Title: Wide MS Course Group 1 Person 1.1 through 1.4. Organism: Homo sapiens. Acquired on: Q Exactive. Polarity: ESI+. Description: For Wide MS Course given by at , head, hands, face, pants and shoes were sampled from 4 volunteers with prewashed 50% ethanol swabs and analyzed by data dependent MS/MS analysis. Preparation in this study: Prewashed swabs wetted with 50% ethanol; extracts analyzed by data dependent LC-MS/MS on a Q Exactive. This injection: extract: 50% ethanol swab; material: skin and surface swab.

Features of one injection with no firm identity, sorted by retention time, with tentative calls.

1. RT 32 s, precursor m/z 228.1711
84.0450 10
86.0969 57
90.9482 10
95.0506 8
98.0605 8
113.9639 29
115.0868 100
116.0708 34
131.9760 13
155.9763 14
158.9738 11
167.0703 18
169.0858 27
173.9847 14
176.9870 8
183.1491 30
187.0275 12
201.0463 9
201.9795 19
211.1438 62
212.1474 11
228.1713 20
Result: Ion formula probably C11H22N3O2+. The call may need more than this one scan.
Fragment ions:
- 228.1713 C11H22N3O2+ (precursor)
- 211.1438 C11H19N2O2+ (loss of NH3)
- 183.1491 C10H19N2O+ (loss of CH3NO)
- 116.0708 C5H10NO2+ (loss of C6H12N2)
- 115.0868 C5H11N2O+ (loss of C6H11NO)
- 98.0605 C5H8NO+ (loss of C6H14N2O)
- 86.0969 C5H12N+ (loss of C6H10N2O2)
- 84.0450 C4H6NO+ (loss of C7H16N2O)

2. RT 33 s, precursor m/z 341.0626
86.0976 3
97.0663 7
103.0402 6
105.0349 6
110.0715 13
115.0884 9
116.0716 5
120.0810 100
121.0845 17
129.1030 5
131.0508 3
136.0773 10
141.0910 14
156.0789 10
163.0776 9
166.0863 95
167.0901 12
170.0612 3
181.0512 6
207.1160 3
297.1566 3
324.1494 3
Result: Low-mass fragments fit 141.0910 C8H13O2+, 120.0810 C8H10N+. Possible markers: 120.0810 (phenylalanine immonium). No formula scored well. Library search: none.

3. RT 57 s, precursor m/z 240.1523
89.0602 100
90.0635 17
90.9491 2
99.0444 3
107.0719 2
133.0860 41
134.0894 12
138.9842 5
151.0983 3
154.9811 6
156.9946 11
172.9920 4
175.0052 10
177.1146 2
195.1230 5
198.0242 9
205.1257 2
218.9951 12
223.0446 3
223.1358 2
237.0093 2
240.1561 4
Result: [M+H]+ of C10H22O6, probably pentaethylene glycol, OCCOCCOCCOCCOCCO. Likely class: Organooxygen compounds. What was isolated is the M+1 isotope of that ion.

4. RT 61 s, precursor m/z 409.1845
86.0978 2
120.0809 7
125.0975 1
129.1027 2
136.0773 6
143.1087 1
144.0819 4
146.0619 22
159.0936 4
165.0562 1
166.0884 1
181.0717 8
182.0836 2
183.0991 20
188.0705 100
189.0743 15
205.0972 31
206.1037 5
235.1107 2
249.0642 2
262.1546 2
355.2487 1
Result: Low-mass fragments fit 120.0809 C8H10N+. No formula scored well. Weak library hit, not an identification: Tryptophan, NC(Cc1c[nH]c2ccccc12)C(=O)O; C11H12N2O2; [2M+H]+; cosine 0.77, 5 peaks.

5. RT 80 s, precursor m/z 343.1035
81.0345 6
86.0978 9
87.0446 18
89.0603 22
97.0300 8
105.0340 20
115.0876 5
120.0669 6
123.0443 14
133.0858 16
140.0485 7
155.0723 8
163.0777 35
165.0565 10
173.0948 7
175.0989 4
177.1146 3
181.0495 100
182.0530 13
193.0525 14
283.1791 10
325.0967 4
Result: Low-mass fragments fit 123.0443 C7H7O2+, 89.0603 C4H9O2+, 87.0446 C4H7O2+. Possible markers: 89.0603 (polyethylene glycol unit). No formula scored well. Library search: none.

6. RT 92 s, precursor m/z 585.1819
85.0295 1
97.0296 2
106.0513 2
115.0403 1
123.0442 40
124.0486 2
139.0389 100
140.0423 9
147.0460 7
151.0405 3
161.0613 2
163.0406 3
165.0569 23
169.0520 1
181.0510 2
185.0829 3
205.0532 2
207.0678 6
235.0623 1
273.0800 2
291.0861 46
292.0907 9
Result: Low-mass fragments fit 139.0389 C7H7O3+, 123.0442 C7H7O2+. No formula scored well. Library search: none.

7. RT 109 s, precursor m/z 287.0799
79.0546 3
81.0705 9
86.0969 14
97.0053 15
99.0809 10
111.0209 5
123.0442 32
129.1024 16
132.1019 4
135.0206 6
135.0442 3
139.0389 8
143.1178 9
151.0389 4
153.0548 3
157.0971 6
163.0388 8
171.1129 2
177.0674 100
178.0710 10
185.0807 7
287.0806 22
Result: Low-mass fragments fit 129.1024 C6H13N2O+, 123.0442 C7H7O2+, 99.0809 C6H11O+, 86.0969 C5H12N+, 81.0705 C6H9+. No formula scored well. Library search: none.

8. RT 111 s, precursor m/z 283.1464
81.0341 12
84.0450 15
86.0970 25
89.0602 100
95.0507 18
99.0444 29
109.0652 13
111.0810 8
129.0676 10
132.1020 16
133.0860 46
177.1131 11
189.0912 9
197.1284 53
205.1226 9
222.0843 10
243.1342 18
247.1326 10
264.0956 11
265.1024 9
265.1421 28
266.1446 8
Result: Low-mass fragments fit 132.1020 C6H14NO2+, 111.0810 C7H11O+, 109.0652 C7H9O+, 99.0444 C5H7O2+, 89.0602 C4H9O2+, 86.0970 C5H12N+, 84.0450 C4H6NO+, 81.0341 C5H5O+. Possible markers: 89.0602 (polyethylene glycol unit), 86.0970 (leucine or isoleucine immonium), 84.0450 (glutamate or glutamine fragment). No formula scored well. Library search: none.

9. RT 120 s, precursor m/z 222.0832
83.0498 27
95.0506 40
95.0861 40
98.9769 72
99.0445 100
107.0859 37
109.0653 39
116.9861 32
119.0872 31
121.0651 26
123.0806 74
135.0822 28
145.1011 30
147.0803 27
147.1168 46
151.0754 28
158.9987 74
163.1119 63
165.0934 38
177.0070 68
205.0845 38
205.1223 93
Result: Low-mass fragments fit 145.1011 C11H13+. No formula scored well. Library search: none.

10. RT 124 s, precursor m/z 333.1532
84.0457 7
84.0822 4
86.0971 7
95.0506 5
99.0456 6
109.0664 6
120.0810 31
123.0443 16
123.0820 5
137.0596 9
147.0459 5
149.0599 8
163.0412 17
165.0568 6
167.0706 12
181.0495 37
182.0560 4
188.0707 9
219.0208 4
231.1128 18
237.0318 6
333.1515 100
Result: Low-mass fragments fit 123.0443 C7H7O2+, 120.0810 C8H10N+, 86.0971 C5H12N+. Possible markers: 120.0810 (phenylalanine immonium), 86.0971 (leucine or isoleucine immonium). No formula scored well. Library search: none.

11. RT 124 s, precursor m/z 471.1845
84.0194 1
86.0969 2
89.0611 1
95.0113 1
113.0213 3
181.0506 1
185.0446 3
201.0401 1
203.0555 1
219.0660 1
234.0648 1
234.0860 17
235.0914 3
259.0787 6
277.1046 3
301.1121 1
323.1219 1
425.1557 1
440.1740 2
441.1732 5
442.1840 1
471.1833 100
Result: Losses from the precursor: CH2O to 441.1732. Low-mass fragments fit 86.0969 C5H12N+. No formula scored well. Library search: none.

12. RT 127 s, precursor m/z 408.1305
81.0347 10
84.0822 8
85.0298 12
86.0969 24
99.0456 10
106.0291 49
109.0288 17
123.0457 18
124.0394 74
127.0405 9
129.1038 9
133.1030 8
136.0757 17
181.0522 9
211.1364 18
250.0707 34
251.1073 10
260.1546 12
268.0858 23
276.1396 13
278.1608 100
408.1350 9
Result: Likely formula C19H21NO9 ([M+H]+, ion C19H22NO9+). Likely class: Organooxygen compounds.
Candidates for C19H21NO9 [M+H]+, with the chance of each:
- COc1cc(O)ccc1OC1OC(COC(=O)c2cccnc2)C(O)C(O)C1O (in silico), p=7%
- COc1cc(OC2OC(COC(=O)c3cccnc3)C(O)C(O)C2O)ccc1O (in silico), p=3%
- other, p=90%
Fragment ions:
- 251.1073 C17H15O2+ (loss of C2H7NO7)
- 250.0707 C12H12NO5+ (loss of C7H10O4)
- 211.1364 C15H17N+•
- 136.0757 C8H10NO+
- 124.0394 C6H6NO2+
- 109.0288 C6H5O2+
- 106.0291 C6H4NO+
- 86.0969 C5H12N+

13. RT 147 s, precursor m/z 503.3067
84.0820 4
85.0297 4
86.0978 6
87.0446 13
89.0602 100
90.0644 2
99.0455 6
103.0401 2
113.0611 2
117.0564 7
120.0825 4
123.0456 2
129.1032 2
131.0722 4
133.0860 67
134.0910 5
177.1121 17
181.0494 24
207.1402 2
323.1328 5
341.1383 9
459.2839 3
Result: [M+H]+ of C22H46O12, probably undecaethylene glycol, OCCOCCOCCOCCOCCOCCOCCOCCOCCOCCOCCO. Likely class: Organooxygen compounds. A better scan would help confirm this.
Candidates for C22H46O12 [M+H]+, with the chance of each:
- undecaethylene glycol, OCCOCCOCCOCCOCCOCCOCCOCCOCCOCCOCCO, p=90%
- other, p=10%
Fragment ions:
- 181.0494 C9H9O4+
- 177.1121 C8H17O4+ from *CCOCCOCCOCCO
- 133.0860 C6H13O3+ from *CCOCCOCCO
- 89.0602 C4H9O2+ from *CCOCCO
- 87.0446 C4H7O2+

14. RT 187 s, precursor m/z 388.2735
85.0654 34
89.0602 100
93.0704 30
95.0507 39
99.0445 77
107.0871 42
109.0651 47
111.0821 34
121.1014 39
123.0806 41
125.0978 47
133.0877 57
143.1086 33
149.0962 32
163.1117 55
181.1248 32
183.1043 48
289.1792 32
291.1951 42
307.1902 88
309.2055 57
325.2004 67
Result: Low-mass fragments fit 149.0962 C10H13O+, 123.0806 C8H11O+, 121.1014 C9H13+, 109.0651 C7H9O+, 99.0445 C5H7O2+, 93.0704 C7H9+, 89.0602 C4H9O2+, 85.0654 C5H9O+. Possible markers: 89.0602 (polyethylene glycol unit). No formula scored well. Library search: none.

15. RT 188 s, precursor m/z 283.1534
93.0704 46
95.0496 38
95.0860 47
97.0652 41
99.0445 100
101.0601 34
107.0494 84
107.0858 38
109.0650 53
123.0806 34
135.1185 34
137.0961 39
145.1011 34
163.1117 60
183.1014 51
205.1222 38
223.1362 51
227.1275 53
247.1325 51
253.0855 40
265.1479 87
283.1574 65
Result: Losses from the precursor: 2 H2O to 247.1325, C6H10O4 to 137.0961. Low-mass fragments fit 145.1011 C11H13+, 137.0961 C9H13O+, 123.0806 C8H11O+, 109.0650 C7H9O+, 107.0858 C8H11+, 107.0494 C7H7O+, 101.0601 C5H9O2+, 99.0445 C5H7O2+, 97.0652 C6H9O+, 95.0860 C7H11+, 95.0496 C6H7O+, 93.0704 C7H9+. No formula scored well. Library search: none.

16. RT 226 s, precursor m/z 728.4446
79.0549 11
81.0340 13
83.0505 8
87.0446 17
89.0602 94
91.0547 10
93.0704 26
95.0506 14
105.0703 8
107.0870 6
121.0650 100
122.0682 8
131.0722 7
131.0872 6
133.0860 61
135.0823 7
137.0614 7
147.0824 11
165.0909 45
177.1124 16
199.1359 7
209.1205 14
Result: [M+NH4]+ of C34H62O15; best candidate, uncertain: OCCOCCOCCOCCOCCOCCOCCOCCOCCOCCOCCOCCOCCOCCOc1ccccc1. Likely class: Phenol ethers.
Candidates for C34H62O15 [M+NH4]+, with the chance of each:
- OCCOCCOCCOCCOCCOCCOCCOCCOCCOCCOCCOCCOCCOCCOc1ccccc1, p=62%
- other, p=38%
Fragment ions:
- 209.1205 C15H15N+•
- 177.1124 C8H17O4+
- 165.0909 C10H13O2+
- 133.0860 C6H13O3+
- 121.0650 C8H9O+
- 105.0703 C8H9+
- 93.0704 C7H9+
- 91.0547 C7H7+
- 89.0602 C4H9O2+
- 87.0446 C4H7O2+
- 81.0340 C5H5O+
- 79.0549 C6H7+

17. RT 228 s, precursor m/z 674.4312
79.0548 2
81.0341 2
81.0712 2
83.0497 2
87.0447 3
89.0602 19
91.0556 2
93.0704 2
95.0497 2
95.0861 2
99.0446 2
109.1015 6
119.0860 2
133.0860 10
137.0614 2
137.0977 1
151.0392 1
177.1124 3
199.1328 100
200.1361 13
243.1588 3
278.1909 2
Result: Likely formula C31H60O14 ([M+NH4]+, ion C31H64NO14+).
Fragment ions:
- 199.1328 C11H19O3+
- 133.0860 C6H13O3+
- 109.1015 C8H13+
- 89.0602 C4H9O2+

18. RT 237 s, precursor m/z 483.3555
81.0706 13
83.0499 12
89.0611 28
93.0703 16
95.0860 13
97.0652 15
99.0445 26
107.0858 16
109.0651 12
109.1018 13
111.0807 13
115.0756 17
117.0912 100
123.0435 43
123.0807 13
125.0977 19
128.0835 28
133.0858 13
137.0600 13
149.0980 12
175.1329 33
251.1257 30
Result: Low-mass fragments fit 123.0807 C8H11O+, 117.0912 C6H13O2+, 115.0756 C6H11O2+, 111.0807 C7H11O+, 109.1018 C8H13+, 109.0651 C7H9O+, 107.0858 C8H11+, 99.0445 C5H7O2+, 97.0652 C6H9O+, 95.0860 C7H11+, 93.0703 C7H9+, 83.0499 C5H7O+, 81.0706 C6H9+. No formula scored well. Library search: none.

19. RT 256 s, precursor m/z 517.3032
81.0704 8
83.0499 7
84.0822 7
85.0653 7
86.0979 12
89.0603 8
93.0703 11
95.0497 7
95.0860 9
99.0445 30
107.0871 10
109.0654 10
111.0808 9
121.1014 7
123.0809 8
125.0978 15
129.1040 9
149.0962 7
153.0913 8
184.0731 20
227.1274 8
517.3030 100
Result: Low-mass fragments fit 149.0962 C10H13O+, 123.0809 C8H11O+, 121.1014 C9H13+, 111.0808 C7H11O+, 109.0654 C7H9O+, 99.0445 C5H7O2+, 95.0860 C7H11+, 95.0497 C6H7O+, 93.0703 C7H9+, 89.0603 C4H9O2+, 85.0653 C5H9O+, 83.0499 C5H7O+, 81.0704 C6H9+. Possible markers: 89.0603 (polyethylene glycol unit). No formula scored well. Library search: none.

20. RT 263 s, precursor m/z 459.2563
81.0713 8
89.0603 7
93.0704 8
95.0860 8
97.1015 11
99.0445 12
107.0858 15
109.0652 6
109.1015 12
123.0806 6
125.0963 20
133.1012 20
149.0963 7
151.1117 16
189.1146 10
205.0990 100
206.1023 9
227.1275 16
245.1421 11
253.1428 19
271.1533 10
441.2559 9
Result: Ion formula C23H39O9+; adduct and structure open.
Fragment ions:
- 271.1533 C14H23O5+ (loss of C9H16O4)
- 253.1428 C14H21O4+
- 227.1275 C12H19O4+
- 151.1117 C10H15O+
- 149.0963 C10H13O+
- 133.1012 C10H13+
- 125.0963 C8H13O+
- 123.0806 C8H11O+
- 109.1015 C8H13+
- 109.0652 C7H9O+
- 107.0858 C8H11+
- 99.0445 C5H7O2+
- 97.1015 C7H13+
- 95.0860 C7H11+
- 93.0704 C7H9+
- 89.0603 C4H9O2+

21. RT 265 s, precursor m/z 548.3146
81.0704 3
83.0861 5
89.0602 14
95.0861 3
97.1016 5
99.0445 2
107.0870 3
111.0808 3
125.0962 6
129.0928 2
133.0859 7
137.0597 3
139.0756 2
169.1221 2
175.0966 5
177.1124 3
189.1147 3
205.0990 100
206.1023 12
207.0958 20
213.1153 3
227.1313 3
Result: Ion formula probably C27H47O11+. What was isolated is the M+1 isotope of that ion.

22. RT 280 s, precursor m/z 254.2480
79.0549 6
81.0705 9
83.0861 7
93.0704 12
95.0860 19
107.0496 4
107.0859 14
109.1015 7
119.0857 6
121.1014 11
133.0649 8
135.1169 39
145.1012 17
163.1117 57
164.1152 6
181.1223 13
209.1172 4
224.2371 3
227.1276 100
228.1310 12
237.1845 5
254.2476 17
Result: Ion formula C16H32NO+; adduct and structure open. A better scan would help confirm this. Much of the strong signal is not assigned to this ion.
